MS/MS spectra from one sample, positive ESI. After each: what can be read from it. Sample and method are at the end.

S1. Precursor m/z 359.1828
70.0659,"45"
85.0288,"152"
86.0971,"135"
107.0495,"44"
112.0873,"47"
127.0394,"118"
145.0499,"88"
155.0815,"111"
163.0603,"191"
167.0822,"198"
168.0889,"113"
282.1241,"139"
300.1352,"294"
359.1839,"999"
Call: Best ion formula, uncertain: C16H27N2O7+. A better scan would help confirm this. RT = 3.5 min.
Peak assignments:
m/z 70.0659 C4H8N+
m/z 85.0288 C4H5O2+
m/z 86.0971 C5H12N+
m/z 107.0495 C7H7O+
m/z 127.0394 C6H7O3+
m/z 145.0499 C6H9O4+
m/z 155.0815 C7H11N2O2+
m/z 163.0603 C6H11O5+
m/z 167.0822 C8H11N2O2+
m/z 359.1839 precursor

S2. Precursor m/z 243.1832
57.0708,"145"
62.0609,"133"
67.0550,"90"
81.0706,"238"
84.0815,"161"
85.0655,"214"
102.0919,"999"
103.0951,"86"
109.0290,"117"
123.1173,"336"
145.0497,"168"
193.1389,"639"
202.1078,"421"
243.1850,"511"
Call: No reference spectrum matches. Formula: undetermined. By mass alone: 123.1173 C9H15+, 102.0919 C5H12NO+, 84.0815 C5H10N+, 81.0706 C6H9+. RT = 3.5 min

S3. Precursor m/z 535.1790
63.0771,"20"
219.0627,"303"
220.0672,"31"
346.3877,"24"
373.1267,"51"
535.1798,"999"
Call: Ion C24H32NaO12+, likely [M+Na]+ of C24H32O12; structure open. RT = 3.5 min.
Peak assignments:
m/z 219.0627 C10H12NaO4+
m/z 373.1267 C18H22NaO7+
m/z 535.1798 precursor

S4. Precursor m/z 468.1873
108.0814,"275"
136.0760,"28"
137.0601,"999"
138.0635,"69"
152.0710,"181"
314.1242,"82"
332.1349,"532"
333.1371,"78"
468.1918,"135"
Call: Ion C22H30NO10+, likely [M+H]+ of C22H29NO10; structure open. A better scan would help confirm this. RT = 3.5 min.
Peak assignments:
m/z 108.0814 C7H10N+
m/z 137.0601 C8H9O2+
m/z 152.0710 C8H10NO2+
m/z 314.1242 C14H20NO7+
m/z 332.1349 C14H22NO8+
m/z 468.1918 precursor

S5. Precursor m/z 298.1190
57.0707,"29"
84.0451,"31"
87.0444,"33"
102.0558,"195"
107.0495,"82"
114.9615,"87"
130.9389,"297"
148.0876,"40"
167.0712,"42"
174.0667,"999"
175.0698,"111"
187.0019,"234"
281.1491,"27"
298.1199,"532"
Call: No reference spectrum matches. Tentative formulas, best first: C16H16N3O3+ (53% of fragment height). By mass alone: 107.0495 C7H7O+, 102.0558 C4H8NO2+. RT = 3.5 min

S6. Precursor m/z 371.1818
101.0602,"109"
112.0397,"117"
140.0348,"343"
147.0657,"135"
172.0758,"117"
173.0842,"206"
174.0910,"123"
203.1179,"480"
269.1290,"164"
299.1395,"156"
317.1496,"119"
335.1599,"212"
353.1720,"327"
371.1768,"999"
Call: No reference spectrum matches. Formula: undetermined. Precursor loses H2O to 353.1720. By mass alone: 147.0657 C6H11O4+, 140.0348 C6H6NO3+, 112.0397 C5H6NO2+, 101.0602 C5H9O2+. RT = 3.6 min

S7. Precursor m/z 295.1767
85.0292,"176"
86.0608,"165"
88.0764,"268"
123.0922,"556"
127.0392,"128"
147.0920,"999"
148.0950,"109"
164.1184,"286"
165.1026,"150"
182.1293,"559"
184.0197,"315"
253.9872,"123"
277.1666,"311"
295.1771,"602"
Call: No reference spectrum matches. Tentative formulas, best first: C14H23N4O3+ (76% of fragment height). The first would be C14H22N4O3 as [M+H]+. Assuming C14H23N4O3+: fragments: 277.1666 C14H21N4O2+, 182.1293 C9H16N3O+, 165.1026 C9H13N2O+, 164.1184 C9H14N3+, 147.0920 C9H11N2+, 127.0392 C6H7O3+, 123.0922 C7H11N2+, 88.0764 C4H10NO+, 86.0608 C4H8NO+, 85.0292 C4H5O2+. Precursor loses H2O to 277.1666. RT = 3.6 min

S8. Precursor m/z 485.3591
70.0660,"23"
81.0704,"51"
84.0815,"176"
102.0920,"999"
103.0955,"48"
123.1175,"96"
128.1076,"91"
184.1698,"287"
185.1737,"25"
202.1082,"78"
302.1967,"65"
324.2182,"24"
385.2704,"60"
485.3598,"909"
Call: [M+H]+ of C26H48N2O6; a weak lead is CC1(C)CC(OC(=O)CCC(=O)OC2CC(C)(C)N(CCO)C(C)(C)C2)CC(C)(C)N1CCO or something close to it. Likely class: Piperidines. RT = 3.6 min.
Peak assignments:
m/z 81.0704 C6H9+
m/z 84.0815 C5H10N+
m/z 102.0920 C5H12NO+
m/z 123.1175 C9H15+
m/z 128.1076 C7H14NO+
m/z 184.1698 C11H22NO+
m/z 202.1082 C9H16NO4+
m/z 302.1967 C15H28NO5+
m/z 385.2704 C20H37N2O5+
m/z 485.3598 precursor
Candidates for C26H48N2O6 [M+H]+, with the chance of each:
CC1(C)CC(OC(=O)CCC(=O)OC2CC(C)(C)N(CCO)C(C)(C)C2)CC(C)(C)N1CCO, p=0.23
CCON1C(C)(C)CC(OC(=O)CCC(=O)OC2CC(C)(C)N(OCC)C(C)(C)C2)CC1(C)C, p=0.03
CC1(C)CC(O)CC(C)(C)N1CCOC(=O)CCC(=O)OC1CC(C)(C)N(CCO)C(C)(C)C1 (in silico), p=0.03
CC(O)N1C(C)(C)CC(OC(=O)CCC(=O)OC2CC(C)(C)N(C(C)O)C(C)(C)C2)CC1(C)C, p=0.03
something else, p=0.68

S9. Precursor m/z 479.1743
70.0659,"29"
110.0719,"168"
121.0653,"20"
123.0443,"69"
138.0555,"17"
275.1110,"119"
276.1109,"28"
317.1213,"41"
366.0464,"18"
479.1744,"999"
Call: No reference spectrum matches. Formula: undetermined. Precursor loses C6H10O5 to 317.1213. By mass alone: 138.0555 C7H8NO2+, 123.0443 C7H7O2+, 121.0653 C8H9O+, 110.0719 C5H8N3+, 70.0659 C4H8N+. RT = 3.6 min

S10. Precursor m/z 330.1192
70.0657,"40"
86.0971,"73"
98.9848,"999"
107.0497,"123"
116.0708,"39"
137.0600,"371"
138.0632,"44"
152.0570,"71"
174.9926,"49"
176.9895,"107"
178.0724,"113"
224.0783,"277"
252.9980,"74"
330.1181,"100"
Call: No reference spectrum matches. Formula: undetermined. By mass alone: 107.0497 C7H7O+, 86.0971 C5H12N+. RT = 3.6 min

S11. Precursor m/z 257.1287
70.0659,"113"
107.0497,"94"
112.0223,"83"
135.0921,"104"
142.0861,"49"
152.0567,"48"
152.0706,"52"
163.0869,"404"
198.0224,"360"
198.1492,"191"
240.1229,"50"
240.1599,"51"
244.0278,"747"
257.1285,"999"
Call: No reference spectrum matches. Formula: undetermined. By mass alone: 163.0869 C9H11N2O+, 135.0921 C8H11N2+, 107.0497 C7H7O+. RT = 3.6 min

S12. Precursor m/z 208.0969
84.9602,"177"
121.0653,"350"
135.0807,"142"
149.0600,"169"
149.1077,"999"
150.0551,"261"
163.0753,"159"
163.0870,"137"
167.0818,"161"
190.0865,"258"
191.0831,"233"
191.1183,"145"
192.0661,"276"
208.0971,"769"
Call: Ion formula C11H14NO3+; adduct and structure open. RT = 3.6 min.
Peak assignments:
m/z 121.0653 C8H9O+ (C3H5NO2 lost)
m/z 135.0807 C9H11O+ (C2H3NO2 lost)
m/z 149.0600 C9H9O2+ (C2H5NO lost)
m/z 150.0551 C8H8NO2+ (C3H6O lost)
m/z 163.0753 C10H11O2+ (CH3NO lost)
m/z 190.0865 C11H12NO2+ (H2O lost)
m/z 192.0661 C10H10NO3+ (CH4 lost)
m/z 208.0971 precursor

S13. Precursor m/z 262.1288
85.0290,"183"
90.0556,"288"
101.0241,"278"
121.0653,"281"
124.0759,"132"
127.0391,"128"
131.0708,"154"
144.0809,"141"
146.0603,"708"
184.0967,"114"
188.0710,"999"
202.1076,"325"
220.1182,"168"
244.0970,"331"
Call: Ion C11H20NO6+, likely [M+H]+ of C11H19NO6; structure open. RT = 3.6 min.
Peak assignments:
m/z 85.0290 C4H5O2+
m/z 90.0556 C3H8NO2+
m/z 101.0241 C4H5O3+
m/z 121.0653 C8H9O+
m/z 124.0759 C7H10NO+
m/z 127.0391 C6H7O3+
m/z 131.0708 C6H11O3+
m/z 144.0809 C10H10N+
m/z 146.0603 C9H8NO+
m/z 184.0967 C9H14NO3+ (C2H6O3 lost)
m/z 202.1076 C9H16NO4+ (C2H4O2 lost)
m/z 220.1182 C9H18NO5+ (C2H2O lost)

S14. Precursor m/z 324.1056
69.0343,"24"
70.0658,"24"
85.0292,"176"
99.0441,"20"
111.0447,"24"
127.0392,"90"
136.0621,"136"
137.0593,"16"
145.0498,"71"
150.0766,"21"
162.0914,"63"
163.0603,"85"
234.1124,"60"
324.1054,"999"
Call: Best ion formula, uncertain: C13H19NNaO7+. Another ion of the same compound would help confirm this. RT = 3.7 min.
Peak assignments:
m/z 69.0343 C4H5O+
m/z 70.0658 C4H8N+
m/z 85.0292 C4H5O2+
m/z 99.0441 C5H7O2+
m/z 111.0447 C6H7O2+
m/z 127.0392 C6H7O3+
m/z 137.0593 C8H9O2+
m/z 145.0498 C6H9O4+
m/z 150.0766 C5H12NO4+
m/z 162.0914 C10H12NO+
m/z 163.0603 C6H11O5+
m/z 324.1054 precursor

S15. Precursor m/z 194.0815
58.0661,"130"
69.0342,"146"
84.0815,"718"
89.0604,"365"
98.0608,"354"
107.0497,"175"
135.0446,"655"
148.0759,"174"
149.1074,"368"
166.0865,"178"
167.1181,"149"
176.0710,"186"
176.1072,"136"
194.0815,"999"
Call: Ion formula C10H12NO3+; adduct and structure open. RT = 3.7 min.
Peak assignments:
m/z 58.0661 C3H8N+
m/z 69.0342 C4H5O+
m/z 89.0604 C4H9O2+
m/z 98.0608 C5H8NO+ (C5H4O2 lost)
m/z 107.0497 C7H7O+ (C3H5NO2 lost)
m/z 135.0446 C8H7O2+ (C2H5NO lost)
m/z 148.0759 C9H10NO+ (CH2O2 lost)
m/z 166.0865 C9H12NO2+ (CO lost)
m/z 176.0710 C10H10NO2+ (H2O lost)
m/z 194.0815 precursor

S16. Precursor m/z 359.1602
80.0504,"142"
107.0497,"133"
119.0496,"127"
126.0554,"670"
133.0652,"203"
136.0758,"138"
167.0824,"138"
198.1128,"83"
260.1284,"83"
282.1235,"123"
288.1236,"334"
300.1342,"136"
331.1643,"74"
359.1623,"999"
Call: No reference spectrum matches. Tentative formulas, best first: C19H23N2O5+ (66% of fragment height). The first would be C19H22N2O5 as [M+H]+. Assuming C19H23N2O5+: main product ions: 288.1236 C16H18NO4+, 260.1284 C15H18NO3+, 198.1128 C10H16NO3+, 167.0824 C8H11N2O2+, 136.0758 C8H10NO+, 133.0652 C9H9O+, 126.0554 C6H8NO2+, 119.0496 C8H7O+, 107.0497 C7H7O+, 80.0504 C5H6N+. RT = 3.7 min

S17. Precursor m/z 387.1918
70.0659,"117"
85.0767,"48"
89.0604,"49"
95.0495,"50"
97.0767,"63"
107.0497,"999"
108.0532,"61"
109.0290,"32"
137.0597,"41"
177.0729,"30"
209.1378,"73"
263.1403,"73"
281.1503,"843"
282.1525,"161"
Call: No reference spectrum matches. Tentative formulas, best first: C21H27N2O5+ (74% of fragment height). The first would be C21H26N2O5 as [M+H]+. Assuming C21H27N2O5+: peaks explained: 281.1503 C14H21N2O4+, 263.1403 C14H19N2O3+, 137.0597 C8H9O2+, 107.0497 C7H7O+, 97.0767 C5H9N2+, 95.0495 C6H7O+, 85.0767 C4H9N2+, 70.0659 C4H8N+. RT = 3.7 min

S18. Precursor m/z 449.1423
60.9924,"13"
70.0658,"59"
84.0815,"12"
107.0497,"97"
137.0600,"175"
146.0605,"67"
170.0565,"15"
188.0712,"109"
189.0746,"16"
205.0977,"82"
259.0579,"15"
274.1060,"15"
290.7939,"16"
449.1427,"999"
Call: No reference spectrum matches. Formula: undetermined. By mass alone: 170.0565 C6H8N3O3+, 107.0497 C7H7O+, 84.0815 C5H10N+, 70.0658 C4H8N+. RT = 3.7 min

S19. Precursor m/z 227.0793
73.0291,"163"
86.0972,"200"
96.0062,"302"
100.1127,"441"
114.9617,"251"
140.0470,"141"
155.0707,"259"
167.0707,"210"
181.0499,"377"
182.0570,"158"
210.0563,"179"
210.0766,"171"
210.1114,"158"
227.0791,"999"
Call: Ion formula C11H12N2NaO2+; adduct and structure open. Likely class: Indoles and derivatives. Another ion of the same compound would help confirm this. RT = 3.7 min.
Peak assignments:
m/z 73.0291 C3H5O2+
m/z 96.0062 C2H3NNaO2+
m/z 140.0470 C8H7NNa+ (C3H5NO2 lost)
m/z 155.0707 C9H10NNa+•
m/z 167.0707 C10H10NNa+•
m/z 181.0499 C10H8NNaO+•
m/z 210.0766 C11H11N2NaO+•
m/z 227.0791 precursor

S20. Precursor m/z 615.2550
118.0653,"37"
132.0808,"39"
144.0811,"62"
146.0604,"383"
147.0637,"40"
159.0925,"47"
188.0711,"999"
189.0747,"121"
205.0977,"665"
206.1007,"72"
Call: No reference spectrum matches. Formula: undetermined. By mass alone: 146.0604 C9H8NO+, 144.0811 C10H10N+. RT = 3.7 min

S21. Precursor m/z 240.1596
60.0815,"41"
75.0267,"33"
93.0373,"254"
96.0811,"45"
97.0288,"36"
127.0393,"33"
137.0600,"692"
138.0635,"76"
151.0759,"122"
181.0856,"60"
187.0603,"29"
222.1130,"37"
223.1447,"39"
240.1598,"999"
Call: Best ion formula, uncertain: C13H22NO3+. RT = 3.7 min.
Peak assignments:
m/z 60.0815 C3H10N+
m/z 96.0811 C6H10N+
m/z 97.0288 C5H5O2+
m/z 127.0393 C6H7O3+
m/z 137.0600 C8H9O2+
m/z 151.0759 C9H11O2+ (C4H11NO lost)
m/z 240.1598 precursor

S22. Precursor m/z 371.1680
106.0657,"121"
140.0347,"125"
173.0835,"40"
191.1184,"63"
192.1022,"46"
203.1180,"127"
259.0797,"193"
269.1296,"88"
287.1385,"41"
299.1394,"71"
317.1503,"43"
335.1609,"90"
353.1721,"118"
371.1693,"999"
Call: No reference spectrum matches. Formula: undetermined. By mass alone: 140.0347 C6H6NO3+, 106.0657 C7H8N+. RT = 3.7 min

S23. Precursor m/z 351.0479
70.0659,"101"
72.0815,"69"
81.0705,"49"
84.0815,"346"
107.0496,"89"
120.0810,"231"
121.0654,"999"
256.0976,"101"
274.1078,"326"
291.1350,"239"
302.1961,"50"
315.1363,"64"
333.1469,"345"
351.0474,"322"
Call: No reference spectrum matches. Formula: undetermined. By mass alone: 121.0654 C8H9O+, 120.0810 C8H10N+, 107.0496 C7H7O+, 84.0815 C5H10N+, 72.0815 C4H10N+, 70.0659 C4H8N+. RT = 3.8 min

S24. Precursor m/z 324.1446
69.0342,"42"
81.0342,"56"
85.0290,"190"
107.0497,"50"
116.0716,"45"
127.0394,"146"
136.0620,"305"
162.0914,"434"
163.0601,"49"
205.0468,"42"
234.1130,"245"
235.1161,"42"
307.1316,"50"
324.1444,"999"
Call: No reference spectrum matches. Formula: undetermined. Precursor loses C6H10O5 to 162.0914. By mass alone: 136.0620 C5H6N5+, 127.0394 C6H7O3+, 107.0497 C7H7O+, 85.0290 C4H5O2+, 81.0342 C5H5O+, 69.0342 C4H5O+. RT = 3.8 min

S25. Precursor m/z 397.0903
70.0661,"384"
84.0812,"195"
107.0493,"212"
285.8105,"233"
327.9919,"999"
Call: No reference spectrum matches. Formula: undetermined. By mass alone: 107.0493 C7H7O+, 84.0812 C5H10N+. RT = 3.8 min

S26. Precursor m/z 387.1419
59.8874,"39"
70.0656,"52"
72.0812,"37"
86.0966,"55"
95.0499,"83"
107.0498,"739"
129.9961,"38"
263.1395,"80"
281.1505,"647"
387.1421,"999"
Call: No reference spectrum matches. Formula: undetermined. By mass alone: 107.0498 C7H7O+, 95.0499 C6H7O+, 86.0966 C5H12N+, 72.0812 C4H10N+, 70.0656 C4H8N+. RT = 3.8 min

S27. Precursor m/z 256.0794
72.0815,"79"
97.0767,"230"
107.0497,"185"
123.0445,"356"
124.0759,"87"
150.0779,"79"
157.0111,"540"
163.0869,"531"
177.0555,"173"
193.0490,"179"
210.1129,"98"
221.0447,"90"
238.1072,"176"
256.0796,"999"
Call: Best ion formula, uncertain: C9H15NNaO6+. Another ion of the same compound would help confirm this. RT = 3.8 min

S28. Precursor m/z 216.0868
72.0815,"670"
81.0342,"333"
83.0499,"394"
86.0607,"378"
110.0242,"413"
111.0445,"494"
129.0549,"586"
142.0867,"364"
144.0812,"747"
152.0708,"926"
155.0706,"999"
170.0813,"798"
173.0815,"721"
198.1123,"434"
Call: Ion C9H14NO5+, likely [M+H]+ of C9H13NO5; structure open. RT = 3.8 min.
Peak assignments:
m/z 72.0815 C4H10N+
m/z 81.0342 C5H5O+
m/z 83.0499 C5H7O+
m/z 86.0607 C4H8NO+
m/z 110.0242 C5H4NO2+
m/z 111.0445 C6H7O2+
m/z 129.0549 C6H9O3+ (C3H5NO2 lost)
m/z 142.0867 C7H12NO2+ (C2H2O3 lost)
m/z 152.0708 C8H10NO2+ (CH2O2 + H2O lost)
m/z 155.0706 C8H11O3+ (CH3NO2 lost)
m/z 170.0813 C8H12NO3+ (CH2O2 lost)
m/z 173.0815 C8H13O4+ (HNCO lost)
Candidates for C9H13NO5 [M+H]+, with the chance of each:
2-[[(Z)-3-carboxyprop-2-enoyl]amino]-3-methylbutanoic acid, CC(C)C(NC(=O)C=CC(=O)O)C(=O)O, p=0.22
something else, p=0.78

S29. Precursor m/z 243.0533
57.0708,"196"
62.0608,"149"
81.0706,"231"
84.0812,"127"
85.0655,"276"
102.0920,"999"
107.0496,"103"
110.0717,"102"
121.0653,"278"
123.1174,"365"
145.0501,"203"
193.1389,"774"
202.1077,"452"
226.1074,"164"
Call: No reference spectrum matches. Formula: undetermined. By mass alone: 121.0653 C8H9O+, 110.0717 C5H8N3+, 107.0496 C7H7O+, 85.0655 C5H9O+, 84.0812 C5H10N+, 81.0706 C6H9+. RT = 3.8 min

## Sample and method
Source: Cyrtopodium glutiniferum
Instrument: Q Exactive Plus
Preparation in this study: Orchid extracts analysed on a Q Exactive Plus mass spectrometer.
Study design: Extracts of the orchid Cyrtopodium glutiniferum from the Brazilian Atlantic Forest were profiled by LC-MS for bioprospecting of potentially therapeutic compounds. Runs come from two sample groups, each with three samples injected in triplicate.
Study: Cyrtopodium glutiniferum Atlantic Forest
